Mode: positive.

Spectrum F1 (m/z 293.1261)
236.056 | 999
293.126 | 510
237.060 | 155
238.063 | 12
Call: Likely Quinolactacin A, CCC(C)C1N=C(O)c2c1n(C)c1ccccc1c2=O (C16H18N2O2, [M+Na]+). RT = 3.4 min.
Structure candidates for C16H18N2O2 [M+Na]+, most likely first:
Quinolactacin A, CCC(C)C1N=C(O)c2c1n(C)c1ccccc1c2=O (74%)
Quinolactacin E, CC(C)CC1NC(=O)c2c1n(C)c1ccccc1c2=O (4%)
something else (22%)
Peaks:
236.056 C12H9N2NaO2+•
293.126 C16H18N2NaO2+ precursor

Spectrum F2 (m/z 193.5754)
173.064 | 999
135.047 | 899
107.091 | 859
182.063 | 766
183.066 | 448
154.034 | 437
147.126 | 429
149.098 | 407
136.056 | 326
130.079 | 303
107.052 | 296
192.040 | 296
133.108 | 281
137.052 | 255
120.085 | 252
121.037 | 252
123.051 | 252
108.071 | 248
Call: No formula scored well. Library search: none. RT = 3.4 min

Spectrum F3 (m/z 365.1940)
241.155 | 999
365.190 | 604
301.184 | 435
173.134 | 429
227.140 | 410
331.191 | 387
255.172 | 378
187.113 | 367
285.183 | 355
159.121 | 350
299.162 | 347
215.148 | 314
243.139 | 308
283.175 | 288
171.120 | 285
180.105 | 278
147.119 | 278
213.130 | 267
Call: Fragments with one fitting formula: 173.134 C13H17+. No formula scored well. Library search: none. RT = 3.5 min

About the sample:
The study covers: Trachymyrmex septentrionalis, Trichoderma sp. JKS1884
Instrument: maXis
This injection: treatment: untreated (dry); time: day 4; extract: dichloromethane:methanol 2:1; material: fungus garden
Data set: Trachymyrmex septentrionalis fungus garden - time-course colonization with JKS1884
Tags: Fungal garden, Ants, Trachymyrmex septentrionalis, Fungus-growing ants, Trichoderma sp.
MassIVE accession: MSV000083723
